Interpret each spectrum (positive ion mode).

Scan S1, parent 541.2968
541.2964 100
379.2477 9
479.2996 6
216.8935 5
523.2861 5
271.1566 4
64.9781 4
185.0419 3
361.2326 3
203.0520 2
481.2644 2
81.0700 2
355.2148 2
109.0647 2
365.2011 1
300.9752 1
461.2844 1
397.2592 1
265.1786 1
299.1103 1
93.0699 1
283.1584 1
Mass differences fit H2O to 523.2861. Fragments with one fitting formula: 93.0699 C7H9+, 81.0700 C6H9+. Formula: undetermined. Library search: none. RT 385 s. Collision energy 40.

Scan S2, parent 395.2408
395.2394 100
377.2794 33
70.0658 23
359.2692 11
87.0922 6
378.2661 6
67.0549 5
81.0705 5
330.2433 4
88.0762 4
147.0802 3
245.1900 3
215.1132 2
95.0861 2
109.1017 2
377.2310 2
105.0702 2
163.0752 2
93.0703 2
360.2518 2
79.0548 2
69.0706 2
Fragments with one fitting formula: 109.1017 C8H13+, 105.0702 C8H9+, 95.0861 C7H11+, 93.0703 C7H9+, 88.0762 C4H10NO+, 87.0922 C4H11N2+, 81.0705 C6H9+, 79.0548 C6H7+, 70.0658 C4H8N+, 69.0706 C5H9+, 67.0549 C5H7+. Formula: undetermined. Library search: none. The spectrum may be mixed. RT 385 s. Collision energy 40.

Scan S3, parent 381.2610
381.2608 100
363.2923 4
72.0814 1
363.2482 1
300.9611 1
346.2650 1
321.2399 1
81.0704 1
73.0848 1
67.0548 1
Tentative composition C20H38NaO5+. A better scan would help confirm this. RT 384 s. Collision energy 40.

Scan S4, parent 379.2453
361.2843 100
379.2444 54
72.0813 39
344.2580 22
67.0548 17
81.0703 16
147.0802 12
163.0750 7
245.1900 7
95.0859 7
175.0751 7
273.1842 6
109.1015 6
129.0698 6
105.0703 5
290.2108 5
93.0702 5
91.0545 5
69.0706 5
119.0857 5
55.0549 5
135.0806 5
Composition C20H36NaO5+; not identified further. A better scan would help confirm this. The spectrum may be mixed. RT 384 s. Collision energy 40.

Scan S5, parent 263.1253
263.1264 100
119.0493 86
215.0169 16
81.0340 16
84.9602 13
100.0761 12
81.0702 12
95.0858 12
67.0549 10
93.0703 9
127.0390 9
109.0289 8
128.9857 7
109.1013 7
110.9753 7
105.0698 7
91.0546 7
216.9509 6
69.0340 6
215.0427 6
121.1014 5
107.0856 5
Fragments with one fitting formula: 121.1014 C9H13+, 109.1013 C8H13+, 109.0289 C6H5O2+, 107.0856 C8H11+, 105.0698 C8H9+, 100.0761 C5H10NO+, 95.0858 C7H11+, 93.0703 C7H9+, 91.0546 C7H7+, 81.0702 C6H9+, 81.0340 C5H5O+, 69.0340 C4H5O+, 67.0549 C5H7+. Formula: undetermined. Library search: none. The spectrum may be mixed. RT 385 s. Collision energy 40.

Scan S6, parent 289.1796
289.1794 100 precursor
90.9771 56
93.0703 42 C7H9+ (loss of C11H16O3)
220.9347 32
81.0705 16 C6H9+
95.0860 12 C7H11+ (loss of C11H14O3)
119.0856 12 C9H11+ (loss of C9H14O3)
107.0859 11 C8H11+ (loss of C10H14O3)
271.1695 11 C18H23O2+ (loss of H2O)
159.0807 11 C11H11O+ (loss of C7H14O2)
121.1013 9 C9H13+ (loss of C9H12O3)
69.0706 9 C5H9+
95.0496 8 C6H7O+ (loss of C12H18O2)
91.0547 8 C7H7+ (loss of C11H18O3)
271.2406 8
55.0550 7 C4H7+
109.1014 7 C8H13+ (loss of C10H12O3)
105.0702 7 C8H9+ (loss of C10H16O3)
67.0549 6 C5H7+
123.1170 6 C9H15+ (loss of C9H10O3)
79.0548 6 C6H7+
149.1322 5 C11H17+ (loss of C7H8O3)
Tentative composition C18H25O3+. The spectrum may be mixed. RT 387 s. Collision energy 40.
Chance of each structure for C18H24O3 [M+H]+: Estriol, CC12CCC3c4ccc(O)cc4CCC3C1CC(O)C2O 24% | Hynapene B, CC1=C(C=CC=CC(=O)O)C2C(C)CC(C)CC2CC1=O 5% | other 71%

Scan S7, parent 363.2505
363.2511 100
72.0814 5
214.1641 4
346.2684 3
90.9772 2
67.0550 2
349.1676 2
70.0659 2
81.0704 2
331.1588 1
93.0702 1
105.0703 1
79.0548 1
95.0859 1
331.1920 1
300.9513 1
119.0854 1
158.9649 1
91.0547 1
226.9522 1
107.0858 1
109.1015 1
Fragments with one fitting formula: 119.0854 C9H11+, 109.1015 C8H13+, 107.0858 C8H11+, 105.0703 C8H9+, 95.0859 C7H11+, 93.0702 C7H9+, 91.0547 C7H7+, 81.0704 C6H9+, 79.0548 C6H7+, 72.0814 C4H10N+, 70.0659 C4H8N+, 67.0550 C5H7+. Formula: undetermined. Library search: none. RT 385 s. Collision energy 40.

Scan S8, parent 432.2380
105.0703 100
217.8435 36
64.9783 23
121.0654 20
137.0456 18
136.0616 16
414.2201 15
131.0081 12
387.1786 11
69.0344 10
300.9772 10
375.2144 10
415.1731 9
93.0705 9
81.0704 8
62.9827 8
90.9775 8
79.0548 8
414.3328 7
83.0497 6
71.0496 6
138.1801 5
Fragments with one fitting formula: 121.0654 C8H9O+, 105.0703 C8H9+, 93.0705 C7H9+, 83.0497 C5H7O+, 81.0704 C6H9+, 79.0548 C6H7+, 71.0496 C4H7O+, 69.0344 C4H5O+. Formula: undetermined. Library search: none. RT 382 s. Collision energy 40.

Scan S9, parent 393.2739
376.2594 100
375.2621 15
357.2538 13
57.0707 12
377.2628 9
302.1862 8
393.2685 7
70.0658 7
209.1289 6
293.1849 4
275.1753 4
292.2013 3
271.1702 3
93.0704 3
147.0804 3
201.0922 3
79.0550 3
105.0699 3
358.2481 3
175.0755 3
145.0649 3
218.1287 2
Composition C22H37N2O4+; not identified further. A better scan would help confirm this. The spectrum may be mixed. RT 386 s. Collision energy 40.

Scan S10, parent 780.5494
146.9818 100 C2H5NaO4P+
86.0969 55 C5H12N+
780.5526 53 precursor
721.4809 52 C39H71NaO8P+ (loss of C3H9N)
597.4835 41
216.0944 28
81.0706 18 C6H9+
67.0550 17 C5H7+
95.0861 16 C7H11+
57.0707 15 C4H9+
216.0681 15
71.0737 11
300.9625 10
71.0863 9 C5H11+
184.0743 8
575.5007 7 C35H68NaO4+
91.0547 6 C7H7+
55.0551 6 C4H7+
79.0549 5 C6H7+
69.0704 5 C5H9+
407.9204 5
524.0029 5
C42H80NNaO8P+; most likely C42H80NO8P as [M+Na]+. No structure assigned. Likely class: Glycerophospholipids. RT 386 s. Collision energy 40.

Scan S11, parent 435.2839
435.2832 100 precursor
303.1934 4
323.1579 3 C14H24N2NaO5+ (loss of C8H16)
367.2813 2 C20H40NaO4+ (loss of C2N2O)
417.2683 2
60.0815 1 C3H10N+
300.9554 1
349.2005 1 C18H30NaO5+ (loss of C4H10N2)
181.0951 1 C7H14N2NaO2+
389.1632 1
105.0702 1 C8H9+
C22H40N2NaO5+; most likely C22H40N2O5 as [M+Na]+. No structure assigned. This ion alone may not settle the call. RT 387 s. Collision energy 40.

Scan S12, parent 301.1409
301.1410 100 precursor
216.9129 8
216.8859 5
287.1159 5
269.1074 4
57.0706 4 C4H9+
93.0706 4 C7H9+
119.0858 4 C9H11+ (loss of C7H11NaO4)
81.0703 4 C6H9+
133.1008 4 C10H13+ (loss of C6H9NaO4)
95.0860 3 C7H11+
105.0701 3 C8H9+ (loss of C8H13NaO4)
286.0464 3
56.9654 3
173.1336 3 C13H17+ (loss of C3H5NaO4)
157.1018 2 C12H13+ (loss of C4H9NaO4)
109.0654 2 C7H9O+ (loss of C9H13NaO3)
255.2122 2
62.9824 2
159.0791 2 C9H12NaO+ (loss of C7H10O3)
143.0864 2 C11H11+ (loss of C5H11NaO4)
258.0526 2
Tentative composition C16H22NaO4+. The spectrum may be mixed. RT 387 s. Collision energy 40.

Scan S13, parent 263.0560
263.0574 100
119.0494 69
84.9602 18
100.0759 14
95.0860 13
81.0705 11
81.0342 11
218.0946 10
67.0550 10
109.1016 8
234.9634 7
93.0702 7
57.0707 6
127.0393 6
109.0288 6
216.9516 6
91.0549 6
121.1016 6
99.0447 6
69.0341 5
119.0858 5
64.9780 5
Fragments with one fitting formula: 127.0393 C6H7O3+, 109.0288 C6H5O2+, 100.0759 C5H10NO+, 99.0447 C5H7O2+, 93.0702 C7H9+, 91.0549 C7H7+, 81.0342 C5H5O+, 69.0341 C4H5O+, 67.0550 C5H7+, 57.0707 C4H9+. Formula: undetermined. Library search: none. The spectrum may be mixed. RT 387 s. Collision energy 40.

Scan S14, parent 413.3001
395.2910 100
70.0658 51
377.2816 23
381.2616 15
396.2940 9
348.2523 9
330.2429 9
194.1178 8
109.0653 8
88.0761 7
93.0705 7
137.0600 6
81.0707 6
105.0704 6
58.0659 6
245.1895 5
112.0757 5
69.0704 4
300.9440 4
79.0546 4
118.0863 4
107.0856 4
Mass differences fit H2O to 395.2910. Formula candidates: C22H41N2O5+ 0.89. If right, neutral C22H40N2O5, [M+H]+. Under C22H41N2O5+: peaks explained: 395.2910 C22H39N2O4+, 377.2816 C22H37N2O3+, 330.2429 C21H32NO2+, 194.1178 C11H16NO2+, 137.0600 C8H9O2+, 112.0757 C6H10NO+, 109.0653 C7H9O+, 105.0704 C8H9+, 93.0705 C7H9+, 88.0761 C4H10NO+, 81.0707 C6H9+, 70.0658 C4H8N+, 69.0704 C5H9+, 58.0659 C3H8N+. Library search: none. RT 386 s. Collision energy 40.

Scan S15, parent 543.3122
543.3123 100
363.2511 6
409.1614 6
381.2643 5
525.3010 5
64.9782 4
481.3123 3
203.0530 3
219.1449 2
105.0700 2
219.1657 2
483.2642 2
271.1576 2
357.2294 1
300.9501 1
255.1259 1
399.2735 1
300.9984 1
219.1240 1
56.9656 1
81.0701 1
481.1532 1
Composition C26H48NaO10+; not identified further. A better scan would help confirm this. RT 383 s. Collision energy 40.

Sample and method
Organism: Triticum aestivum
Instrument: Thermo Q Exactive HF-X Orbitrap
Run details: method: positive polarity, C18; material: grain; strain: Zhoumai 22; extract: 80% methanol; chromatography: Reversed phase; Thermo Hypersil GOLD C18 (100 x 2.1mm, 1.9um); sample source: wheat grains
Study: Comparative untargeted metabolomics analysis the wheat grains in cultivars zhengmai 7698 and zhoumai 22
